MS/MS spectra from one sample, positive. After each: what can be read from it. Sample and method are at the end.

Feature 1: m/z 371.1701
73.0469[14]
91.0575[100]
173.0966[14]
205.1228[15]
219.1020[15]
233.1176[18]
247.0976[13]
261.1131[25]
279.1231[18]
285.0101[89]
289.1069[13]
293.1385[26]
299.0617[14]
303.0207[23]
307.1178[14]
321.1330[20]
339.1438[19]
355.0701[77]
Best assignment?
Likely siloxane background ion. Estimated probability 0.95. It comes off at 967 s.

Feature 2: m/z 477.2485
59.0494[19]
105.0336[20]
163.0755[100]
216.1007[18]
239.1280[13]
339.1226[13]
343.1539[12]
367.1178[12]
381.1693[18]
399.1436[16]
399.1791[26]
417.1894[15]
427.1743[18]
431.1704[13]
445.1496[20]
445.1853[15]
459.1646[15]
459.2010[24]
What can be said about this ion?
Composition C26H37O8+; not identified further. It comes off at 966 s.

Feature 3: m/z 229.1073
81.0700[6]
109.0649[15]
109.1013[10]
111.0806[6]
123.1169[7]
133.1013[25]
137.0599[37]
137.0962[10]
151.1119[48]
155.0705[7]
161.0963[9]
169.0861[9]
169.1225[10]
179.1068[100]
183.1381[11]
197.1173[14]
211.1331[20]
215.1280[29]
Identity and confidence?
Ion C11H17O5+, likely [M+H]+ of C11H16O5; structure open. It comes off at 962 s.

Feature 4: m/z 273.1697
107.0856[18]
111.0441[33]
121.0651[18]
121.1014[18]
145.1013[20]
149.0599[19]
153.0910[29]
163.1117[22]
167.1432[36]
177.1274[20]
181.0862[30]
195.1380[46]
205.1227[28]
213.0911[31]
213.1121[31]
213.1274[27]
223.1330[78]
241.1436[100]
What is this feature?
Ion C14H25O5+, likely [M+H]+ of C14H24O5; structure open. Estimated probability 0.90. It comes off at 992 s.
Assigned peaks: m/z 107.0856 C8H11+; m/z 111.0441 C6H7O2+; m/z 121.0651 C8H9O+; m/z 121.1014 C9H13+; m/z 145.1013 C11H13+; m/z 149.0599 C9H9O2+; m/z 153.0910 C9H13O2+; m/z 163.1117 C11H15O+; m/z 167.1432 C11H19O+; m/z 177.1274 C12H17O+ (C2H8O4 lost); m/z 195.1380 C12H19O2+ (C2H6O3 lost); m/z 205.1227 C13H17O2+ (CH8O3 lost); m/z 213.1121 C11H17O4+ (C3H8O lost); m/z 223.1330 C13H19O3+ (CH6O2 lost); m/z 241.1436 C13H21O4+ (CH4O lost)

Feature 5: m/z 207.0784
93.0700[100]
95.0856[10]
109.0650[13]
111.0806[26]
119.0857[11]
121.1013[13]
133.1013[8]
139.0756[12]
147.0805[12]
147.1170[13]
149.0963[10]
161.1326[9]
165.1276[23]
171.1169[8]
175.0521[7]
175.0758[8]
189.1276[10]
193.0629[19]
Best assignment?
Ion C10H16KO2+, likely [M+K]+ of C10H16O2; structure open. This ion alone may not settle the call. Estimated probability 0.81. It comes off at 986 s.
Assigned peaks: m/z 93.0700 C7H9+; m/z 95.0856 C7H11+; m/z 109.0650 C7H9O+ (C3H7KO lost); m/z 111.0806 C7H11O+ (C3H5KO lost); m/z 119.0857 C9H11+ (CH5KO2 lost); m/z 121.1013 C9H13+ (CH3KO2 lost); m/z 133.1013 C10H13+ (H3KO2 lost); m/z 139.0756 C8H11O2+ (C2H5K lost); m/z 149.0963 C10H13O+ (H3KO lost); m/z 175.0521 C9H12KO+ (CH4O lost); m/z 193.0629 C9H14KO2+ (CH2 lost)

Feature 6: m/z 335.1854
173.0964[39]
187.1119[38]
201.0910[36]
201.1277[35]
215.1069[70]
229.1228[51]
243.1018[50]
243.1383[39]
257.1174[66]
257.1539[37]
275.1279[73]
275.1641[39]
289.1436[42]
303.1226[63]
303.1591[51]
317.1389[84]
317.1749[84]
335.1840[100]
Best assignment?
Composition C19H27O5+; not identified further. Estimated probability 0.99. It comes off at 984 s.
Assigned peaks: m/z 173.0964 C12H13O+; m/z 187.1119 C13H15O+; m/z 201.0910 C13H13O2+; m/z 201.1277 C14H17O+; m/z 215.1069 C14H15O2+; m/z 229.1228 C15H17O2+; m/z 243.1383 C16H19O2+ (C3H8O3 lost); m/z 257.1174 C16H17O3+ (C3H10O2 lost); m/z 257.1539 C17H21O2+ (C2H6O3 lost); m/z 275.1279 C16H19O4+ (C3H8O lost); m/z 275.1641 C17H23O3+ (C2H4O2 lost); m/z 289.1436 C17H21O4+ (C2H6O lost); m/z 303.1591 C18H23O4+ (CH4O lost); m/z 317.1749 C19H25O4+ (H2O lost); m/z 335.1840 precursor

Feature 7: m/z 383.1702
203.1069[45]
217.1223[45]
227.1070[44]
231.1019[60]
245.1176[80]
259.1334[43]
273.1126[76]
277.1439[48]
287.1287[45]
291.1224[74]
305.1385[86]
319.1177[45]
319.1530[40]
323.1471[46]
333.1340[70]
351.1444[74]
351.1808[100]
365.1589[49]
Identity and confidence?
Ion C19H27O8+, likely [M+H]+ of C19H26O8; structure open. Estimated probability 0.93. It comes off at 970 s.
Assigned peaks: m/z 203.1069 C13H15O2+; m/z 217.1223 C14H17O2+; m/z 231.1019 C14H15O3+; m/z 245.1176 C15H17O3+; m/z 259.1334 C16H19O3+; m/z 273.1126 C16H17O4+; m/z 277.1439 C16H21O4+; m/z 287.1287 C17H19O4+ (C2H8O4 lost); m/z 291.1224 C16H19O5+ (C3H8O3 lost); m/z 305.1385 C17H21O5+ (C2H6O3 lost); m/z 319.1177 C17H19O6+ (C2H8O2 lost); m/z 333.1340 C18H21O6+ (CH6O2 lost); m/z 351.1444 C18H23O7+ (CH4O lost); m/z 365.1589 C19H25O7+ (H2O lost)

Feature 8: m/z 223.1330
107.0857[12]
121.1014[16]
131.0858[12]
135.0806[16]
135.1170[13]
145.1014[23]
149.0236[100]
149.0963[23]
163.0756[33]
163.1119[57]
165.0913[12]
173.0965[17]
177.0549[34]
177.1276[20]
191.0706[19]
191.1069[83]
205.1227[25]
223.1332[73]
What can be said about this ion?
Composition C13H19O3+; not identified further. A better scan would help confirm this. Estimated probability 0.98. It comes off at 960 s.
Assigned peaks: m/z 107.0857 C8H11+; m/z 121.1014 C9H13+; m/z 131.0858 C10H11+ (C3H8O3 lost); m/z 135.0806 C9H11O+ (C4H8O2 lost); m/z 135.1170 C10H15+ (C3H4O3 lost); m/z 145.1014 C11H13+ (C2H6O3 lost); m/z 149.0963 C10H13O+ (C3H6O2 lost); m/z 163.0756 C10H11O2+ (C3H8O lost); m/z 163.1119 C11H15O+ (C2H4O2 lost); m/z 165.0913 C10H13O2+ (C3H6O lost); m/z 173.0965 C12H13O+ (CH6O2 lost); m/z 177.1276 C12H17O+ (CH2O2 lost); m/z 191.1069 C12H15O2+ (CH4O lost); m/z 205.1227 C13H17O2+ (H2O lost); m/z 223.1332 precursor

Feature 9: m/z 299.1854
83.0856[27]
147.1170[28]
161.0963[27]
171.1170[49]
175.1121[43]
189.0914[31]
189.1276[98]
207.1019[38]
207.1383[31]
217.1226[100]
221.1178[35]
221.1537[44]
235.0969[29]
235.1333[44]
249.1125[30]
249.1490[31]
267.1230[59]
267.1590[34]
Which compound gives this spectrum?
Ion C16H27O5+, likely [M+H]+ of C16H26O5; structure open. Estimated probability 0.86. It comes off at 963 s.
Assigned peaks: m/z 83.0856 C6H11+; m/z 147.1170 C11H15+; m/z 161.0963 C11H13O+; m/z 171.1170 C13H15+; m/z 189.1276 C13H17O+; m/z 207.1383 C13H19O2+ (C3H8O3 lost); m/z 217.1226 C14H17O2+ (C2H10O3 lost); m/z 221.1178 C13H17O3+ (C3H10O2 lost); m/z 221.1537 C14H21O2+ (C2H6O3 lost); m/z 235.1333 C14H19O3+ (C2H8O2 lost); m/z 249.1490 C15H21O3+ (CH6O2 lost); m/z 267.1590 C15H23O4+ (CH4O lost)

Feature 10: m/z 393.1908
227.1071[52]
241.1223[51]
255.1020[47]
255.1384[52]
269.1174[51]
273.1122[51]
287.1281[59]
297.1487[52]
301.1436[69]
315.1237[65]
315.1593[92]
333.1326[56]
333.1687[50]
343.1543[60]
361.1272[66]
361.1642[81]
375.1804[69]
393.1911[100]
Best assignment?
Ion C21H29O7+, likely [M+H]+ of C21H28O7; structure open. Estimated probability 0.87. It comes off at 966 s.
Assigned peaks: m/z 227.1071 C15H15O2+; m/z 241.1223 C16H17O2+; m/z 255.1384 C17H19O2+; m/z 273.1122 C16H17O4+; m/z 287.1281 C17H19O4+; m/z 297.1487 C19H21O3+ (C2H8O4 lost); m/z 301.1436 C18H21O4+ (C3H8O3 lost); m/z 315.1237 C18H19O5+ (C3H10O2 lost); m/z 315.1593 C19H23O4+ (C2H6O3 lost); m/z 343.1543 C20H23O5+ (CH6O2 lost); m/z 361.1642 C20H25O6+ (CH4O lost); m/z 375.1804 C21H27O6+ (H2O lost); m/z 393.1911 precursor

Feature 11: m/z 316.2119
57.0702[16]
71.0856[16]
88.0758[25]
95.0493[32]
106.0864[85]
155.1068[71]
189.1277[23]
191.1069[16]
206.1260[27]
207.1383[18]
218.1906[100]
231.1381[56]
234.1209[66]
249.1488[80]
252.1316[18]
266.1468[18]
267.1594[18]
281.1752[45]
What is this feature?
Ion formula probably C16H30NO5+. A better scan would help confirm this. Estimated probability 0.80. It comes off at 988 s.
Assigned peaks: m/z 57.0702 C4H9+; m/z 71.0856 C5H11+; m/z 95.0493 C6H7O+; m/z 155.1068 C9H15O2+; m/z 189.1277 C13H17O+; m/z 207.1383 C13H19O2+; m/z 218.1906 C15H24N+ (CH6O5 lost); m/z 231.1381 C15H19O2+ (CH11NO3 lost); m/z 249.1488 C15H21O3+ (CH9NO2 lost); m/z 267.1594 C15H23O4+ (CH7NO lost); m/z 281.1752 C16H25O4+ (H2O + NH3 lost)

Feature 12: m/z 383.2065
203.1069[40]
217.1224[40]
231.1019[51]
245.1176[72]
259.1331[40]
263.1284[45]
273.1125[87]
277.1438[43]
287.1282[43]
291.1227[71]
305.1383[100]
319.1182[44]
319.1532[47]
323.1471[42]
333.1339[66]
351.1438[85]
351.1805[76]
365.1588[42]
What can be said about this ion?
Ion C20H31O7+, likely [M+H]+ of C20H30O7; structure open. It comes off at 970 s.

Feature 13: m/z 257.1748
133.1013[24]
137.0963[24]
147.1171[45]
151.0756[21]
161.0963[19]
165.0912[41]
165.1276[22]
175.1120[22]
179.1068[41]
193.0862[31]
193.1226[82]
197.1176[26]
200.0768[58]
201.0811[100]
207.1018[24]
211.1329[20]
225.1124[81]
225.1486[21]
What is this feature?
Ion formula probably C14H25O4+. Estimated probability 0.51. It comes off at 975 s.
Assigned peaks: m/z 133.1013 C10H13+; m/z 137.0963 C9H13O+; m/z 147.1171 C11H15+; m/z 161.0963 C11H13O+ (C3H12O3 lost); m/z 165.1276 C11H17O+ (C3H8O3 lost); m/z 175.1120 C12H15O+ (C2H10O3 lost); m/z 179.1068 C11H15O2+ (C3H10O2 lost); m/z 193.1226 C12H17O2+ (C2H8O2 lost); m/z 197.1176 C11H17O3+ (C3H8O lost); m/z 211.1329 C12H19O3+ (C2H6O lost); m/z 225.1486 C13H21O3+ (CH4O lost)

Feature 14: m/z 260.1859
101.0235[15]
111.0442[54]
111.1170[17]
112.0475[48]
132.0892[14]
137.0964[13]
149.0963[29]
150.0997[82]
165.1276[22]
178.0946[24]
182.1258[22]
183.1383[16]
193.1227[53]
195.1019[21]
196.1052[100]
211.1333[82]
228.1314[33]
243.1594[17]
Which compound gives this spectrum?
Ion C13H26NO4+, likely [M+NH4]+ of C13H22O4; structure open. Much of the strong signal is not assigned to this ion. It comes off at 973 s.

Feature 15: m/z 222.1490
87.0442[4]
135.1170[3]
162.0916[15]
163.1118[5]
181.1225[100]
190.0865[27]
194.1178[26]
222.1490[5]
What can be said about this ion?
Ion formula probably C13H20NO2+. Estimated probability 0.85. It comes off at 987 s.
Assigned peaks: m/z 162.0916 C10H12NO+ (C3H8O lost); m/z 163.1118 C11H15O+ (C2H5NO lost); m/z 181.1225 C11H17O2+ (C2H3N lost); m/z 194.1178 C11H16NO2+ (C2H4 lost); m/z 222.1490 precursor

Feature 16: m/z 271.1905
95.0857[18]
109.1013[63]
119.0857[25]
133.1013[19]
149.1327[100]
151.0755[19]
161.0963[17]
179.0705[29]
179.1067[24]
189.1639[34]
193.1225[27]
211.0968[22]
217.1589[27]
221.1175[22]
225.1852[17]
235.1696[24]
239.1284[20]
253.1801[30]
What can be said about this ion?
Ion C15H27O4+, likely [M+H]+ of C15H26O4; structure open. Estimated probability 0.86. It comes off at 970 s.
Assigned peaks: m/z 95.0857 C7H11+; m/z 109.1013 C8H13+; m/z 119.0857 C9H11+; m/z 133.1013 C10H13+; m/z 149.1327 C11H17+; m/z 189.1639 C14H21+ (CH6O4 lost); m/z 193.1225 C12H17O2+ (C3H10O2 lost); m/z 217.1589 C15H21O+ (3 H2O lost); m/z 225.1852 C14H25O2+ (CH2O2 lost); m/z 235.1696 C15H23O2+ (2 H2O lost); m/z 253.1801 C15H25O3+ (H2O lost)

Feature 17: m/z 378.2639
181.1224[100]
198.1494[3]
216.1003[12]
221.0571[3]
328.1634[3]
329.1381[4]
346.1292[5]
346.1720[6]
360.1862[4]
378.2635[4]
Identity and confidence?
Ion formula probably C22H36NO4+. Estimated probability 0.55. It comes off at 989 s.
Assigned peaks: m/z 181.1224 C11H17O2+; m/z 378.2635 precursor

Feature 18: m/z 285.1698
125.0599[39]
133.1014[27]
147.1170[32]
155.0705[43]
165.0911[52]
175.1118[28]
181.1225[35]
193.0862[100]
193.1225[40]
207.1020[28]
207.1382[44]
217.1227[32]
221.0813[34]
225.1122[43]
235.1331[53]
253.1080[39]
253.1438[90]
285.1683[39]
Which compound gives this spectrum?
Ion C15H25O5+, likely [M+H]+ of C15H24O5; structure open. Estimated probability 0.90. It comes off at 985 s.
Assigned peaks: m/z 125.0599 C7H9O2+; m/z 133.1014 C10H13+; m/z 147.1170 C11H15+; m/z 155.0705 C8H11O3+; m/z 165.0911 C10H13O2+; m/z 175.1118 C12H15O+; m/z 181.1225 C11H17O2+; m/z 193.1225 C12H17O2+ (C3H8O3 lost); m/z 207.1020 C12H15O3+ (C3H10O2 lost); m/z 207.1382 C13H19O2+ (C2H6O3 lost); m/z 217.1227 C14H17O2+ (CH8O3 lost); m/z 225.1122 C12H17O4+ (C3H8O lost); m/z 235.1331 C14H19O3+ (CH6O2 lost); m/z 253.1438 C14H21O4+ (CH4O lost); m/z 285.1683 precursor

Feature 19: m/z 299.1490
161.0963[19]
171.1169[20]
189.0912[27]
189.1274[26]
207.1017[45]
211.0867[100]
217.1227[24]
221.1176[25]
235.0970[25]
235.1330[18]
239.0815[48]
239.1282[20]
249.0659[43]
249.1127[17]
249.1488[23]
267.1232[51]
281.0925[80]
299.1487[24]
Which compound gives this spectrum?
Ion C15H23O6+, likely [M+H]+ of C15H22O6; structure open. Estimated probability 0.86. It comes off at 965 s.
Assigned peaks: m/z 161.0963 C11H13O+; m/z 171.1169 C13H15+; m/z 189.0912 C12H13O2+; m/z 189.1274 C13H17O+; m/z 207.1017 C12H15O3+ (C3H8O3 lost); m/z 217.1227 C14H17O2+ (CH6O4 lost); m/z 221.1176 C13H17O3+ (C2H6O3 lost); m/z 235.0970 C13H15O4+ (C2H8O2 lost); m/z 235.1330 C14H19O3+ (CH2O2 + H2O lost); m/z 239.1282 C13H19O4+ (C2H4O2 lost); m/z 249.1127 C14H17O4+ (CH6O2 lost); m/z 267.1232 C14H19O5+ (CH4O lost); m/z 299.1487 precursor

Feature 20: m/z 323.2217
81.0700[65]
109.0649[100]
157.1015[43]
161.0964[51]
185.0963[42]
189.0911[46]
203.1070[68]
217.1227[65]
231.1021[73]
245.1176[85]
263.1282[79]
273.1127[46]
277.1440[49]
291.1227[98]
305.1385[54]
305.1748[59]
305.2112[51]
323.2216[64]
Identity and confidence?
Ion formula probably C19H31O4+. This spectrum alone may not be enough to confirm it. It comes off at 976 s.

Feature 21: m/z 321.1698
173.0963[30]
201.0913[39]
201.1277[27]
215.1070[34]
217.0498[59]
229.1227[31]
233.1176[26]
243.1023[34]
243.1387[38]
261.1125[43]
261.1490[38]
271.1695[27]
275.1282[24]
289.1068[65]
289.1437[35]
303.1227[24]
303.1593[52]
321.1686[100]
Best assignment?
Composition C18H25O5+; not identified further. Estimated probability 0.97. It comes off at 970 s.
Assigned peaks: m/z 173.0963 C12H13O+; m/z 201.0913 C13H13O2+; m/z 201.1277 C14H17O+; m/z 215.1070 C14H15O2+; m/z 229.1227 C15H17O2+ (C3H8O3 lost); m/z 233.1176 C14H17O3+ (C4H8O2 lost); m/z 243.1023 C15H15O3+ (C3H10O2 lost); m/z 243.1387 C16H19O2+ (C2H6O3 lost); m/z 261.1125 C15H17O4+ (C3H8O lost); m/z 261.1490 C16H21O3+ (C2H4O2 lost); m/z 275.1282 C16H19O4+ (C2H6O lost); m/z 289.1437 C17H21O4+ (CH4O lost); m/z 303.1593 C18H23O4+ (H2O lost); m/z 321.1686 precursor

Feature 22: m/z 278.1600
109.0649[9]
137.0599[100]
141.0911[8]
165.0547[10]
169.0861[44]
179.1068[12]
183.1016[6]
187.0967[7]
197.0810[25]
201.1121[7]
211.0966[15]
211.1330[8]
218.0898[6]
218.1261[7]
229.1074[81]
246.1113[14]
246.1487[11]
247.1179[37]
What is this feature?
Ion formula probably C12H24NO6+. Estimated probability 0.63. It comes off at 961 s.
Assigned peaks: m/z 109.0649 C7H9O+; m/z 137.0599 C8H9O2+; m/z 141.0911 C8H13O2+; m/z 165.0547 C9H9O3+; m/z 169.0861 C9H13O3+; m/z 179.1068 C11H15O2+ (CH9NO4 lost); m/z 183.1016 C10H15O3+ (C2H9NO3 lost); m/z 187.0967 C9H15O4+ (C3H9NO2 lost); m/z 197.0810 C10H13O4+ (C2H11NO2 lost); m/z 201.1121 C10H17O4+ (C2H7NO2 lost); m/z 211.0966 C11H15O4+ (CH9NO2 lost); m/z 229.1074 C11H17O5+ (CH7NO lost); m/z 247.1179 C11H19O6+ (CH5N lost)

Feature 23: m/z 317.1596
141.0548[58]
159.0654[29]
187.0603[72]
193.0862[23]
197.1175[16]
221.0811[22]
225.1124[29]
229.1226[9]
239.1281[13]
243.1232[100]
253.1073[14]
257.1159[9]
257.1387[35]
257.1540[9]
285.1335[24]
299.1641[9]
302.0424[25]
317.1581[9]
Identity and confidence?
Ion C15H25O7+, likely [M+H]+ of C15H24O7; structure open. Estimated probability 0.73. It comes off at 974 s.
Assigned peaks: m/z 141.0548 C7H9O3+; m/z 159.0654 C7H11O4+; m/z 187.0603 C8H11O5+; m/z 197.1175 C11H17O3+; m/z 221.0811 C12H13O4+ (C3H12O3 lost); m/z 225.1124 C12H17O4+ (C3H8O3 lost); m/z 239.1281 C13H19O4+ (C2H6O3 lost); m/z 243.1232 C12H19O5+ (C3H6O2 lost); m/z 253.1073 C13H17O5+ (C2H8O2 lost); m/z 257.1387 C13H21O5+ (C2H4O2 lost); m/z 285.1335 C14H21O6+ (CH4O lost); m/z 317.1581 precursor

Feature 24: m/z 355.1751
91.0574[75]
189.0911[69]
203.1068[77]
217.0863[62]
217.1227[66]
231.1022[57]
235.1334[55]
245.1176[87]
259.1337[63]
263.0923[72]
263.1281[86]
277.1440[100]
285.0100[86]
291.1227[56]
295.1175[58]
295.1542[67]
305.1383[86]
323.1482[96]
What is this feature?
Ion C18H27O7+, likely [M+H]+ of C18H26O7; structure open. Estimated probability 0.75. It comes off at 978 s.
Assigned peaks: m/z 189.0911 C12H13O2+; m/z 203.1068 C13H15O2+; m/z 217.1227 C14H17O2+; m/z 235.1334 C14H19O3+; m/z 245.1176 C15H17O3+; m/z 259.1337 C16H19O3+ (C2H8O4 lost); m/z 263.1281 C15H19O4+ (C3H8O3 lost); m/z 277.1440 C16H21O4+ (C2H6O3 lost); m/z 291.1227 C16H19O5+ (C2H8O2 lost); m/z 295.1175 C15H19O6+ (C3H8O lost); m/z 295.1542 C16H23O5+ (C2H4O2 lost); m/z 305.1383 C17H21O5+ (CH6O2 lost)

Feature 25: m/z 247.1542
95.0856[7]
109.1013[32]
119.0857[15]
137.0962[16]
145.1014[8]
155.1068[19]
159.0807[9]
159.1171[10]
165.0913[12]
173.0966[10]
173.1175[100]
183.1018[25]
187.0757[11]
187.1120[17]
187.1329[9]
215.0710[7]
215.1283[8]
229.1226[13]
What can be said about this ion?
Tentatively dimethyl 2-hydroxydecanedioate, COC(=O)CCCCCCCC(O)C(=O)OC or a related isomer (C12H22O5, [M+H]+). Estimated probability 0.51. It comes off at 978 s.
Candidates for C12H22O5 [M+H]+, with the chance of each: 0.35 dimethyl 2-hydroxydecanedioate, COC(=O)CCCCCCCC(O)C(=O)OC; 0.65 something else
Assigned peaks: m/z 95.0856 C7H11+; m/z 109.1013 C8H13+; m/z 119.0857 C9H11+; m/z 137.0962 C9H13O+; m/z 145.1014 C11H13+; m/z 155.1068 C9H15O2+ (C3H8O3 lost); m/z 159.0807 C11H11O+ (CH12O4 lost); m/z 165.0913 C10H13O2+ (C2H10O3 lost); m/z 173.1175 C9H17O3+ (C3H6O2 lost); m/z 183.1018 C10H15O3+ (C2H8O2 lost); m/z 187.1329 C10H19O3+ (C2H4O2 lost); m/z 215.1283 C11H19O4+ (CH4O lost)

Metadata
Source given for the study: environmental samples
Extract: PPL solid-phase extraction
Method: laboratory 24
Material: algae extract 45% in marine DOM
Title: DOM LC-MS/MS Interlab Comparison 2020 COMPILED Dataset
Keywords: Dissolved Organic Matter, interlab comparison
